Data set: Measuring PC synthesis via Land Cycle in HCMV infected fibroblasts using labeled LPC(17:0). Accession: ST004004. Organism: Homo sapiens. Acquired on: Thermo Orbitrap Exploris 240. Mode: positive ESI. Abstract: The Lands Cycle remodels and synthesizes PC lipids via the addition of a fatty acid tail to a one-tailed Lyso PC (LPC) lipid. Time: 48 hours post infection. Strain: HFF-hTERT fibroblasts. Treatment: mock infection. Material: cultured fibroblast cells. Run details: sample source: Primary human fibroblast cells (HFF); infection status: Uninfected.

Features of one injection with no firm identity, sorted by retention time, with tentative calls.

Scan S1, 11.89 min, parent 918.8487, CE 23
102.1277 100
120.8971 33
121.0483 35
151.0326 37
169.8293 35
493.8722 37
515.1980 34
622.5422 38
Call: Composition C58H112NO6+; not identified further.

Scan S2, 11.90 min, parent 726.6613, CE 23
89.9860 13
102.1277 100
133.0202 16
345.4258 15
363.2887 17 C23H39O3+
378.0287 14
482.4208 14 C29H56NO4+
537.4878 28 C34H65O4+
Call: Ion formula probably C44H88NO6+. (p = 0.74) The spectrum may be mixed.

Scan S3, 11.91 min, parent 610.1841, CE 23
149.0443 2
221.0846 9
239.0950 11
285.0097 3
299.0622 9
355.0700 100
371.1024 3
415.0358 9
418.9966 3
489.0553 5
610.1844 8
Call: Reads as siloxane background ion. (p = 0.95)

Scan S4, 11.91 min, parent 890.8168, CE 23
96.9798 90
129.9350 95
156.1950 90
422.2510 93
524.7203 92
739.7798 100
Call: Ion formula probably C56H108NO6+.

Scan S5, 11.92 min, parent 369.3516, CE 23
57.0699 4 C4H9+
71.0855 1 C5H11+
81.0698 3 C6H9+
83.0856 1 C6H11+
95.0855 2 C7H11+
97.1013 1 C7H13+
99.0805 1
109.1011 3 C8H13+
111.1170 1 C8H15+
123.1168 1 C9H15+
127.1117 7
133.1012 1 C10H13+
135.1168 3 C10H15+
147.1168 5 C11H15+
149.1324 2 C11H17+
161.1325 5 C12H17+
163.1483 1 C12H19+
165.1637 1 C12H21+
175.1482 3 C13H19+
179.1796 1 C13H23+
189.1636 2 C14H21+
203.0814 1
203.1796 2 C15H23+
205.1951 1 C15H25+
215.1796 2 C16H23+
217.1952 1 C16H25+
219.2110 2 C16H27+
229.1949 2 C17H25+
233.2266 2 C17H29+
243.2105 3 C18H27+
247.2424 1 C18H31+
257.2260 1 C19H29+
259.2415 2 C19H31+
273.2582 1 C20H33+ (C7H12 lost)
287.2731 2 C21H35+ (C6H10 lost)
369.3514 100 C27H45+ (precursor)
Call: Composition C27H45+; not identified further. (p = 1.00)

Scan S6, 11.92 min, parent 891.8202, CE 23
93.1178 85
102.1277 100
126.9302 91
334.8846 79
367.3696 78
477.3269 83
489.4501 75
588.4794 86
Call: Ion formula probably C56H108NO6+. What was isolated is the M+1 isotope of that ion.

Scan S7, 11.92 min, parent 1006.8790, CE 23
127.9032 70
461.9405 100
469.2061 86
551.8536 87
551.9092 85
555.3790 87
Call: Ion formula probably C65H116NO6+. Some main peaks are unassigned, so the spectrum may be mixed.

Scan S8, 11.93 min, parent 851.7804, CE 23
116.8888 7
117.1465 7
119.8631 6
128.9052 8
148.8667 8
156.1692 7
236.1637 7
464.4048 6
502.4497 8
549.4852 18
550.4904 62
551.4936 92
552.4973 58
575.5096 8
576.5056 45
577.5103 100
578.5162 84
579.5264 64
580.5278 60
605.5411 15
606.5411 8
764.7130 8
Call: Ion formula probably C52H103N2O6+. This ion alone may not settle the call.

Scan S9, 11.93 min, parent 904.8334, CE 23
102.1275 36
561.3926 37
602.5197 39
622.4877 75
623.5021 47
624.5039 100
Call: Ion formula probably C57H110NO6+. A better scan would help confirm this. The spectrum may be mixed.

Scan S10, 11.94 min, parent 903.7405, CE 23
111.1166 1 C8H15+
127.0889 1
139.9923 1
242.8221 1
246.2073 1
395.1601 1
601.5198 1 C39H69O4+
603.5348 1 C39H71O4+
621.4858 2
623.5009 3 C39H68NaO4+
625.5132 1
903.7401 100 C57H100NaO6+ (precursor)
Call: Ion formula probably C57H100NaO6+. Likely class: Glycerolipids. (p = 0.73)

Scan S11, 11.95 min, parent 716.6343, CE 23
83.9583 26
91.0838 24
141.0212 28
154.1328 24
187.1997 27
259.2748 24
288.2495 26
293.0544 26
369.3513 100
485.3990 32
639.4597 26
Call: Ion formula probably C49H82NO2+. Some main peaks are unassigned, so the spectrum may be mixed.

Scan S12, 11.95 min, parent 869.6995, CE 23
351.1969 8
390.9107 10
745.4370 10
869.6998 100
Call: Composition C53H98KO6+; not identified further. This ion alone may not settle the call.

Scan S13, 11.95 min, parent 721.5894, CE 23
202.0658 1
353.2449 11 C22H34NaO2+
721.5886 100 C49H78NaO2+ (precursor)
Call: A weak lead: CE 22:5, C49H78O2, [M+Na]+. A better scan would help confirm this. (p = 0.62)

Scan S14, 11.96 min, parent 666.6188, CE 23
113.1321 100 C8H17+
390.7372 96
Call: A weak lead: CE 18:2, C45H76O2, [M+NH4]+. This ion alone may not settle the call. (p = 0.69)

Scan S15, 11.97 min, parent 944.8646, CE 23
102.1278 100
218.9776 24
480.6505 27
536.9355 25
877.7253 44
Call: Ion formula probably C60H114NO6+. Some main peaks are unassigned, so the spectrum may be mixed.
